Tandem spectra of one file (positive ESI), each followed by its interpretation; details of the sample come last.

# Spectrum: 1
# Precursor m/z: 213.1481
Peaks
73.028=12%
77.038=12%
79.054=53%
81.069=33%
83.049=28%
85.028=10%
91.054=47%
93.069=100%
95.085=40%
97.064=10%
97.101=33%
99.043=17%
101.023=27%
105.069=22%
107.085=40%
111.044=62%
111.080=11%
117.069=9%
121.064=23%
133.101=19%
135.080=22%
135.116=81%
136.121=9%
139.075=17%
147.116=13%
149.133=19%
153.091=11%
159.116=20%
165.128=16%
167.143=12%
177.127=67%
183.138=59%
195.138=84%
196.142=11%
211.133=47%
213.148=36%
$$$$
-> Composition C12H21O3+; not identified further. A better scan would help confirm this. Retention 5.8 min.
Peaks:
213.148 precursor
195.138 C12H19O2+
183.138 C11H19O2+
177.127 C12H17O+
167.143 C11H19O+
159.116 C12H15+
153.091 C9H13O2+
149.133 C11H17+
147.116 C11H15+
139.075 C8H11O2+
135.116 C10H15+
135.080 C9H11O+
133.101 C10H13+
117.069 C9H9+
111.080 C7H11O+
111.044 C6H7O2+
107.085 C8H11+
105.069 C8H9+
101.023 C4H5O3+
99.043 C5H7O2+
97.101 C7H13+
97.064 C6H9O+
95.085 C7H11+
93.069 C7H9+
91.054 C7H7+
85.028 C4H5O2+
83.049 C5H7O+
81.069 C6H9+
79.054 C6H7+
77.038 C6H5+
73.028 C3H5O2+

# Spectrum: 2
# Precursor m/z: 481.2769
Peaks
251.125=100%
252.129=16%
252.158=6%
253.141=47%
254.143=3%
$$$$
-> Unassigned. Retention 5.8 min.

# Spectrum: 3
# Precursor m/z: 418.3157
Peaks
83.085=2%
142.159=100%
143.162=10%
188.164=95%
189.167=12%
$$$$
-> Formula candidates: C22H44NO6+ (76% of fragment height). Under C22H44NO6+: fragment formulas: 188.164 C10H22NO2+, 142.159 C9H20N+. Retention 5.9 min.

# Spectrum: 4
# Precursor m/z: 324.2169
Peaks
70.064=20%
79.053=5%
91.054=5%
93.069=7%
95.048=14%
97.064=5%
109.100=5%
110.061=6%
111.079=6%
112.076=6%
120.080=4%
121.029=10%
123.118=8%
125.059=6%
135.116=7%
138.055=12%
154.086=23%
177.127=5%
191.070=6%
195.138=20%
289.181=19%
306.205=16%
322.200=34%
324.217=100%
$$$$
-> C18H30NO4+; most likely C18H29NO4 as [M+H]+. No structure assigned. Retention 6.0 min.
Peaks:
324.217 precursor
306.205 C18H28NO3+
195.138 C12H19O2+
177.127 C12H17O+
154.086 C8H12NO2+
138.055 C7H8NO2+
135.116 C10H15+
125.059 C7H9O2+
121.029 C7H5O2+
120.080 C8H10N+
112.076 C6H10NO+
111.079 C7H11O+
109.100 C8H13+
97.064 C6H9O+
95.048 C6H7O+
93.069 C7H9+
91.054 C7H7+
79.053 C6H7+
70.064 C4H8N+
Candidates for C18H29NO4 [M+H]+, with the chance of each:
O=C(CCCCCCCCCO)NCCc1ccc(O)c(O)c1, p=49%
CC(O)CCCCCCCC(=O)NCCc1ccc(O)c(O)c1 (in silico), p=3%
not listed, p=48%

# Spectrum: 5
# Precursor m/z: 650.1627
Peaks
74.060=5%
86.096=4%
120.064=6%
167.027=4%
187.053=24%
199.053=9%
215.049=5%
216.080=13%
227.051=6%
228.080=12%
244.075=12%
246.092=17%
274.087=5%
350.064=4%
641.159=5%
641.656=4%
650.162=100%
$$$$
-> Fragments with one fitting formula: 86.096 C5H12N+, 74.060 C3H8NO+. Possible markers: 86.096 (leucine or isoleucine immonium). Retention 6.2 min.

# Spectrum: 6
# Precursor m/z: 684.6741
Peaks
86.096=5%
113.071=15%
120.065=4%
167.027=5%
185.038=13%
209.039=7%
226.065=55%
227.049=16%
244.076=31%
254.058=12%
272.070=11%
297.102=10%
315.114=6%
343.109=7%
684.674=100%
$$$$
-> Fragments with one fitting formula: 120.065 C4H10NO3+, 113.071 C5H9N2O+, 86.096 C5H12N+. Retention 6.2 min.

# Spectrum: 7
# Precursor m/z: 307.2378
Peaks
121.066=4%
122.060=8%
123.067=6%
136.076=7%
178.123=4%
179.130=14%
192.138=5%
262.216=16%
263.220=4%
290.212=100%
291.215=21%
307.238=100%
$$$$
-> Composition C18H31N2O2+; not identified further. Retention 6.2 min.

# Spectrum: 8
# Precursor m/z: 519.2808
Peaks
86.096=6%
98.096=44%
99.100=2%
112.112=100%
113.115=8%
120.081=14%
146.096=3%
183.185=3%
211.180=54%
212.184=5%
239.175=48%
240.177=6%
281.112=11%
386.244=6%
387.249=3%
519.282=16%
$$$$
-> Fragments with one fitting formula: 120.081 C8H10N+, 112.112 C7H14N+, 98.096 C6H12N+, 86.096 C5H12N+. Formula candidates: C26H39N4O7+ (84% of fragment height). Retention 6.4 min.

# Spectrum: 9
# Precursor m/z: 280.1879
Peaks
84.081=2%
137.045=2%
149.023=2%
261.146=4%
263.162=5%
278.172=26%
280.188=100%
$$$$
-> Best ion formula, uncertain: C14H27NNaO3+. Retention 6.4 min.

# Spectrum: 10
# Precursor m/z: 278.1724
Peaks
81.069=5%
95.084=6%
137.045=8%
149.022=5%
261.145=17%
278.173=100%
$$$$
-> C14H25NNaO3+; most likely C14H25NO3 as [M+Na]+. No structure assigned. A better scan would help confirm this. Retention 6.6 min.
Peaks:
278.173 precursor
261.145 C14H22NaO3+
81.069 C6H9+
Candidates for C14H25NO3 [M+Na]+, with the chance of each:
11-(prop-2-enoylamino)undecanoic acid, C=CC(=O)NCCCCCCCCCCC(=O)O, p=9%
5-amino-2-(1-oxaspiro[4.4]nonan-2-ylmethyl)pentanoic acid, NCCCC(CC1CCC2(CCCC2)O1)C(=O)O, p=4%
4-amino-2-(1-oxaspiro[4.5]decan-2-ylmethyl)butanoic acid, NCCC(CC1CCC2(CCCCC2)O1)C(=O)O, p=3%
not listed, p=84%

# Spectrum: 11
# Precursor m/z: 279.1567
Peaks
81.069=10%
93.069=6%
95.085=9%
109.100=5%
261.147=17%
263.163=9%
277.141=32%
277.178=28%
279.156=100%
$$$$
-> C14H24NaO4+; most likely C14H24O4 as [M+Na]+. No structure assigned. Retention 6.7 min.

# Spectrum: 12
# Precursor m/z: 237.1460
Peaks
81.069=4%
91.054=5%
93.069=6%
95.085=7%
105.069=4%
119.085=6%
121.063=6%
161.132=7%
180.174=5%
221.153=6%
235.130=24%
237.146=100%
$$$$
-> Best ion formula, uncertain: C12H22NaO3+. A better scan would help confirm this. Retention 6.8 min.

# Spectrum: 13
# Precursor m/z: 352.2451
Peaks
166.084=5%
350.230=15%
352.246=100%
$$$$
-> Best ion formula, uncertain: C18H35NNaO4+. Retention 6.8 min.

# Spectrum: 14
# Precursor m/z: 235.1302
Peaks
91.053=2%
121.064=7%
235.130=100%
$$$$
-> Best ion formula, uncertain: C12H20NaO3+. Another ion of the same compound would help confirm this. Retention 6.9 min.
Peaks:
235.130 precursor
121.064 C8H9O+
91.053 C7H7+

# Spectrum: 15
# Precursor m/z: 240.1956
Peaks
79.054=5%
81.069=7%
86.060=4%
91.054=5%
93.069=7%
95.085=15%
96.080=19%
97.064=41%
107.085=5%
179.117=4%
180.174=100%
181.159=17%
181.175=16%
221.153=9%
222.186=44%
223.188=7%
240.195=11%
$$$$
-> C14H26NO2+; most likely C14H25NO2 as [M+H]+. No structure assigned. Retention 7.0 min.
Peaks:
240.195 precursor
181.159 C12H21O+
180.174 C12H22N+
107.085 C8H11+
97.064 C6H9O+
96.080 C6H10N+
95.085 C7H11+
93.069 C7H9+
91.054 C7H7+
86.060 C4H8NO+
81.069 C6H9+
79.054 C6H7+
Candidates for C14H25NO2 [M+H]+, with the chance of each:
N-[(2R,3S,8Z)-3-hydroxydodeca-8,11-dien-2-yl]acetamide, C=CCC=CCCCCC(O)C(C)NC(C)=O, p=11%
not listed, p=89%

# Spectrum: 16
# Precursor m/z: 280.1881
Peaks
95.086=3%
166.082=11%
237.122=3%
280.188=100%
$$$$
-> Composition C14H27NNaO3+; not identified further. A better scan would help confirm this. Retention 7.0 min.
Peaks:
280.188 precursor
166.082 C7H13NNaO2+
95.086 C7H11+
Candidates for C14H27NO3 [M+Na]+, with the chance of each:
N-Lauroylglycine, CCCCCCCCCCCC(=O)NCC(=O)O, p=15%
not listed, p=85%

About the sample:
MS platform: impact II
Method: positive mode, impact II
Run type: blank
Study: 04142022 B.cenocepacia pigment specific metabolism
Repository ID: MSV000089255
